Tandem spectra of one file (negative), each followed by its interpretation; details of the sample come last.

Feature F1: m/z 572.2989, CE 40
78.958: 23.2 [O3P-]
152.995: 15.1
217.813: 13.7
217.850: 20.6
224.808: 8.1
255.232: 9.5 [C16H31O2-]
267.233: 100.0 [C17H31O2-]
572.302: 26.3
Annotation: C26H48NNaO9P-; most likely C26H50NO9P as [M+Na-2H]-. No structure assigned. Likely class: Glycerophospholipids. This ion alone may not settle the call. Retention time: 565 s.

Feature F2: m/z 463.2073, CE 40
78.958: 11.4 [O3P-]
196.037: 7.2
227.201: 4.7 [C14H27O2-]
267.233: 100.0 [C17H31O2-]
295.265: 5.6
Annotation: Tentative composition C19H37NaO9P-. This ion alone may not settle the call. The spectrum may be mixed. Retention time: 565 s.

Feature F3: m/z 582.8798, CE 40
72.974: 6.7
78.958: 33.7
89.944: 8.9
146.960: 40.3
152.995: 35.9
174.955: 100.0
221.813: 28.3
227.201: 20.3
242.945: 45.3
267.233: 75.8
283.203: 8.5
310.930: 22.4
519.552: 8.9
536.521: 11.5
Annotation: Likely inorganic or metal-containing ion. The spectrum may be mixed. Retention time: 565 s.

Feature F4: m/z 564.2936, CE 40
78.958: 86.3 [O3P-]
152.995: 82.8 [C3H6O5P-]
178.884: 10.1
217.993: 17.7
218.018: 100.0
227.201: 25.8 [C14H27O2-]
267.232: 57.6 [C17H31O2-]
464.276: 34.0 [C22H43NO7P-]
520.271: 27.5
557.443: 11.6
Annotation: Ion formula C26H47NO10P-; adduct and structure open. Likely class: Glycerophospholipids. This scan alone may not settle the call. The spectrum may be mixed. Retention time: 565 s.

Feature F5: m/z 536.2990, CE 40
74.978: 8.2
78.072: 9.6
78.958: 73.8 [O3P-]
126.990: 9.1
152.995: 100.0 [C3H6O5P-]
267.233: 22.9 [C17H31O2-]
291.063: 9.3
293.094: 10.4
297.292: 40.3
298.295: 12.5
320.242: 9.3 [C16H34NO5-]
536.303: 41.0
Annotation: C25H47NO9P-; most likely C25H48NO9P as [M-H]-. No structure assigned. Likely class: Glycerophospholipids. The spectrum may be mixed. Retention time: 565 s.

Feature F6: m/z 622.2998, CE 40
78.958: 54.4 [O3P-]
112.035: 17.2
152.995: 100.0 [C3H6O5P-]
208.040: 14.7
218.777: 74.8
218.804: 68.2
253.217: 29.3 [C16H29O2-]
267.233: 38.7 [C17H31O2-]
278.805: 16.1
304.768: 15.9
546.289: 24.3
569.088: 16.4
Annotation: Tentative composition C28H49NO12P-. This scan alone may not settle the call. Retention time: 565 s.

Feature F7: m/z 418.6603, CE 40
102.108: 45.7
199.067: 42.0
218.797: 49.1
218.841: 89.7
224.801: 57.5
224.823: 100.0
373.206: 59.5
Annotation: Likely inorganic or metal-containing ion. The spectrum may be mixed. Retention time: 565 s.

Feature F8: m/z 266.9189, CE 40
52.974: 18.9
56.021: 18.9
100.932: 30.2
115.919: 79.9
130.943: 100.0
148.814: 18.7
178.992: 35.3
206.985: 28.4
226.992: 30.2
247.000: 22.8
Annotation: Likely metal adduct ion. The spectrum may be mixed. Retention time: 566 s.

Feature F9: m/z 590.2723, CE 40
78.958: 49.4 [O3P-]
84.104: 4.5
96.968: 7.3 [H2O4P-]
112.984: 18.1
152.995: 100.0 [C3H6O5P-]
240.911: 5.7
248.960: 8.8
253.217: 20.2 [C16H29O2-]
267.233: 14.8 [C17H31O2-]
294.870: 5.1
407.222: 5.4
517.309: 5.0
546.291: 8.8
590.277: 21.1
Annotation: Tentative composition C27H45NO11P-. Retention time: 566 s.

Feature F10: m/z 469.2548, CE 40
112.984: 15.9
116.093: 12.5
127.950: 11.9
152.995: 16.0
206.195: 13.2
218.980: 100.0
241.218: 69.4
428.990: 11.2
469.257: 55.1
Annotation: Ion formula C21H42O9P-; adduct and structure open. This scan alone may not settle the call. The spectrum may be mixed. Retention time: 566 s.

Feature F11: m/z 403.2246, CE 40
78.958: 18.5 [O3P-]
99.112: 10.2
100.932: 17.4
115.919: 32.5
127.970: 9.7
130.943: 45.0
152.995: 17.9 [C3H6O5P-]
195.958: 10.3
267.233: 100.0 [C17H31O2-]
272.817: 10.7
403.224: 24.9 [precursor]
Annotation: Tentative composition C20H36O6P-. The spectrum may be mixed. Retention time: 567 s.
Possible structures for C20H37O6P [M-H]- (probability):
CCCCCCC1CC1CCCCCCCC(=O)OCC1COP(=O)(O)O1: 16%
CCCCCCCC=CCCCCCCCC(=O)OCC1COP(=O)(O)O1 (in silico): 9%
none of these: 75%

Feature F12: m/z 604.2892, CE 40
78.958: 52.9 [O3P-]
96.969: 6.7 [H2O4P-]
102.951: 5.5
130.007: 6.5
152.995: 100.0 [C3H6O5P-]
227.201: 6.8 [C14H27O2-]
251.756: 6.2
267.233: 67.8 [C17H31O2-]
268.236: 11.6
292.060: 14.2
349.419: 5.8
421.238: 13.8
534.211: 6.2 [C23H37NO11P- (C5H10 lost)]
560.301: 32.1
Annotation: Tentative composition C28H47NO11P-. Likely class: Glycerophospholipids. Retention time: 567 s.

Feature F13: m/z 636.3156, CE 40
78.958: 79.9 [O3P-]
149.043: 13.1 [C5H9O5-]
152.995: 98.6 [C3H6O5P-]
171.005: 13.9 [C3H8O6P-]
217.999: 40.5
218.026: 100.0
226.090: 10.9
267.233: 40.9 [C17H31O2-]
560.302: 41.2
Annotation: Ion formula C29H51NO12P-; adduct and structure open. Likely class: Glycerophospholipids. Retention time: 567 s.

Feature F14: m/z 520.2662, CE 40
78.958: 30.7 [O3P-]
112.984: 46.2
152.995: 39.5 [C3H6O5P-]
180.972: 7.3
217.976: 18.4
218.003: 20.2
227.202: 7.1 [C14H27O2-]
248.961: 23.9
255.233: 13.8 [C16H31O2-]
267.233: 100.0 [C17H31O2-]
268.237: 55.4
316.949: 6.6
452.279: 7.7
520.272: 6.4
Annotation: Tentative composition C24H43NO9P-. This ion alone may not settle the call. The spectrum may be mixed. Retention time: 568 s.

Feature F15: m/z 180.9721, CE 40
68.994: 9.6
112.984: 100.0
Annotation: Likely inorganic or metal-containing ion. Retention time: 568 s.

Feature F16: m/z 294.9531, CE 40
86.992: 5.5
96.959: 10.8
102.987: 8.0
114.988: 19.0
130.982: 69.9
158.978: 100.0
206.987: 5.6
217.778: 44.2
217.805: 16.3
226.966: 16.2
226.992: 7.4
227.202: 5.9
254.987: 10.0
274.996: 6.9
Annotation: Likely inorganic or metal-containing ion. Retention time: 568 s.

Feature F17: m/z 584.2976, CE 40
61.015: 22.7
78.958: 52.4 [O3P-]
94.023: 28.6
121.947: 24.7
146.959: 25.7
152.995: 81.4 [C3H6O5P-]
161.211: 25.0
267.234: 100.0 [C17H31O2-]
415.752: 25.5
540.313: 47.1
Annotation: Tentative composition C29H47NO9P-. Retention time: 568 s.
Possible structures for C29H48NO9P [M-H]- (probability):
CCCCCC=CCC=CCC=CCC=CCCCC(=O)NCCOP(=O)(O)OCC(COC(C)=O)OC(C)=O: 22%
none of these: 78%

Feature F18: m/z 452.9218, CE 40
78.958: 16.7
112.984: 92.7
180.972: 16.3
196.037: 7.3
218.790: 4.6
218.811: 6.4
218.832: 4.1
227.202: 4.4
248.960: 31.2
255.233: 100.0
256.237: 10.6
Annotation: Likely inorganic or metal-containing ion. Retention time: 569 s.

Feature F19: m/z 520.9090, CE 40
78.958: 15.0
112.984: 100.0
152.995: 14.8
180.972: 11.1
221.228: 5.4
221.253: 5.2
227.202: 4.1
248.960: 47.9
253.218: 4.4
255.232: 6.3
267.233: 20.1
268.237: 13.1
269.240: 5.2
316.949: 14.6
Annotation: Likely salt cluster ion: C8O8F12Na3-. Retention time: 570 s.

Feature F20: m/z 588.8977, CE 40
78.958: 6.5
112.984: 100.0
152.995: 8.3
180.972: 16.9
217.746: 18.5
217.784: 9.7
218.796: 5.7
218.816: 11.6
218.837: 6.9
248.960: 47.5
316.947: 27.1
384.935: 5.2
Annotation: Likely inorganic or metal-containing ion. Retention time: 570 s.

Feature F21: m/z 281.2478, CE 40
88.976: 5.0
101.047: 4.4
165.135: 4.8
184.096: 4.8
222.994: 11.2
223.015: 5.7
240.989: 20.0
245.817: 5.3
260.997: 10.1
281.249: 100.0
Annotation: Tentative composition C18H33O2-. This scan alone may not settle the call. Retention time: 571 s.

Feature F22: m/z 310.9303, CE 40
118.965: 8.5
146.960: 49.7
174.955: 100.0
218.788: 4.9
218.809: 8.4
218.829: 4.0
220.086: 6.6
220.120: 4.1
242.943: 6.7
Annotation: Likely inorganic or metal-containing ion. Retention time: 571 s.

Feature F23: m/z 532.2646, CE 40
78.958: 15.2 [O3P-]
140.011: 4.7 [C2H7NO4P-]
196.037: 7.7 [C5H11NO5P-]
218.834: 20.1
267.233: 100.0 [C17H31O2-]
267.265: 4.9 [C18H35O-]
464.278: 67.5
532.261: 4.3 [precursor]
Annotation: Tentative composition C25H43NO9P-. This ion alone may not settle the call. Retention time: 571 s.

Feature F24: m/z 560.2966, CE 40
61.915: 4.1
74.049: 4.1
78.958: 22.8 [O3P-]
152.995: 42.8 [C3H6O5P-]
267.233: 100.0 [C17H31O2-]
292.059: 17.2
332.916: 5.2
407.027: 5.0
530.254: 4.8 [C25H41NO9P- (C2H6 lost)]
560.301: 43.5 [precursor]
Annotation: C27H47NO9P-; most likely C27H48NO9P as [M-H]-. No structure assigned. Retention time: 571 s.

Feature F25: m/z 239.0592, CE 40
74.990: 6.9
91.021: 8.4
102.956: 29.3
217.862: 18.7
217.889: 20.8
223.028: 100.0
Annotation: Ranked ion formulas (unconfirmed): C8H15O6S-, score 0.11. Retention time: 571 s.

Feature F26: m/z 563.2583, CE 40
78.958: 20.2 [O3P-]
112.984: 10.6 [C2H2NaO4-]
152.995: 31.9
153.847: 6.3
166.029: 6.4
243.210: 6.1
267.233: 100.0 [C17H31O2-]
268.237: 8.6
290.948: 9.9
495.271: 55.1
Annotation: Probably LPG 17:1, C23H45O9P, as [M-H+HCOONa]-. This ion alone may not settle the call. Retention time: 572 s.

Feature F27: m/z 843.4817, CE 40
68.015: 8.8
78.958: 19.0 [O3P-]
253.218: 100.0
421.236: 86.3
690.766: 10.9
Annotation: Tentative composition C40H77O14P2-. This ion alone may not settle the call. Retention time: 572 s.

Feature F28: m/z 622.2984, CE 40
78.958: 65.3 [O3P-]
152.995: 100.0 [C3H6O5P-]
253.218: 18.2 [C16H29O2-]
267.234: 27.0
270.077: 19.0 [C15H12NO4-]
423.765: 14.9
Annotation: Tentative composition C28H49NO12P-. Retention time: 572 s.

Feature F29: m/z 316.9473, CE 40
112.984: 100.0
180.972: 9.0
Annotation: Likely salt cluster ion: C5HO6F6Na2-. Retention time: 572 s.

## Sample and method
Organism or sample type: Edwardsiella tarda
Mass spectrometer: Agilent 6470A
Treatment: exogenous L-arginine
Material: Bacterial cells
Medium: M9 minimal medium
Strain: ATCC 15947
Time: 5 h
Run details: sample source: Wild-type
Study: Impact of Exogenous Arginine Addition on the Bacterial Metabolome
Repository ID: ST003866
